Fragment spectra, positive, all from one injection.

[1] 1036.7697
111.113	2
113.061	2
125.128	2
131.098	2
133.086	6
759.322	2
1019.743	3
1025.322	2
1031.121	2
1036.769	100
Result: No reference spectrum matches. No formula scored well. Precursor loses NH3 to 1019.743. By mass alone: 113.061 C6H9O2+. Retention 2098 s.

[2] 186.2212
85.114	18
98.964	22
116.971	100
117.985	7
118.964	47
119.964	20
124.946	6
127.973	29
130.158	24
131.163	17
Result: Ion formula probably C12H28N+. Some main peaks are unassigned, so the spectrum may be mixed. Retention 2064 s.

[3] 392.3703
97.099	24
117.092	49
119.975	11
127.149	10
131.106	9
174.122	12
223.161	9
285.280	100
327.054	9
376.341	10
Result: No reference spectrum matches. No formula scored well. By mass alone: 127.149 C9H19+, 97.099 C7H13+. Retention 2078 s.

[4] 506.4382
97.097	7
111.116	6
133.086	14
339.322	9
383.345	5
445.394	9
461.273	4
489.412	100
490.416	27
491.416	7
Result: Tentatively CCCCCCCCC=CCCCCCCCCOCCOCCOCCOCCOCCO or a related isomer (C28H56O6, [M+NH4]+). Retention 1994 s.
Ranked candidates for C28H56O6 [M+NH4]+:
  CCCCCCCCC=CCCCCCCCCOCCOCCOCCOCCOCCO 0.50
  CCCCCCCCCCCCCCCCC1COCCOCCOCCOCCOCCO1 (in silico) 0.03
  not listed 0.47
Peak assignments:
  489.412 = C28H57O6+
  111.116 = C8H15+

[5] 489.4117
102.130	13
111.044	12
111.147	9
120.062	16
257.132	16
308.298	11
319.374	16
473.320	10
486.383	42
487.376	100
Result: Ion formula probably C28H57O6+. This ion alone may not settle the call. Some main peaks are unassigned, so the spectrum may be mixed. Retention 1997 s.

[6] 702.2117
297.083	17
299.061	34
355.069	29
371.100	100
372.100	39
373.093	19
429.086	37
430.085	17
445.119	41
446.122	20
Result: Reads as siloxane background ion. Retention 2005 s.

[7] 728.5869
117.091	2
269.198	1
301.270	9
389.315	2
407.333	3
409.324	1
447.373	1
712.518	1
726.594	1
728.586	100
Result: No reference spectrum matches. Formula candidates: C45H78NO6+ (70% of fragment height). Retention 2052 s.

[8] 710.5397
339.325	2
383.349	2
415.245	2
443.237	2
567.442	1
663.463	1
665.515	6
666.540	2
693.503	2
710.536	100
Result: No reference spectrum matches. Formula candidates: C44H72NO6+ (72% of fragment height). Precursor loses CH3NO to 665.515. Retention 2016 s.

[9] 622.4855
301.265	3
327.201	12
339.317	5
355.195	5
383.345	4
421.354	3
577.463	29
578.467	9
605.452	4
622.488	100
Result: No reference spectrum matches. No formula scored well. Precursor loses NH3 to 605.452, CH3NO to 577.463. Retention 2022 s.

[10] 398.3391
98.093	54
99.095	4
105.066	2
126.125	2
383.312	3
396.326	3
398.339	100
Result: Composition C27H44NO+; not identified further. Retention 2404 s.

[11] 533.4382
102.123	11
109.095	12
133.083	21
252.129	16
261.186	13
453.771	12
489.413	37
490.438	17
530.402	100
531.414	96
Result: Ion formula probably C30H61O7+. This ion alone may not settle the call. Some main peaks are unassigned, so the spectrum may be mixed. Retention 1995 s.

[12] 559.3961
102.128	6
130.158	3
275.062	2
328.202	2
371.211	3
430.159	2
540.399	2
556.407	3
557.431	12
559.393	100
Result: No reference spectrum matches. No formula scored well. By mass alone: 130.158 C8H20N+, 102.128 C6H16N+. Retention 2064 s.

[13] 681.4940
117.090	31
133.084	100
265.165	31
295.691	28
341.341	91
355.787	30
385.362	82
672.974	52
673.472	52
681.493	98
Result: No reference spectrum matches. Formula candidates: C39H69O9+ (54% of fragment height). Retention 2068 s.

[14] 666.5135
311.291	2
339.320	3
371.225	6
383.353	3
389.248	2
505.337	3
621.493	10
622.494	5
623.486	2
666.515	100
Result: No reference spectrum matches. No formula scored well. Precursor loses CH3NO to 621.493. Retention 2018 s.

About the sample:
Species: Bacteria (unidentified marine isolate)
Mass spectrometer: micrOTOF-Q II
Extract: ethyl acetate
Method: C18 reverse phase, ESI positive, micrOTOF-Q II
Material: bacterial culture extract
Insecticidal activity class: C
Medium: A1 liquid medium
Study: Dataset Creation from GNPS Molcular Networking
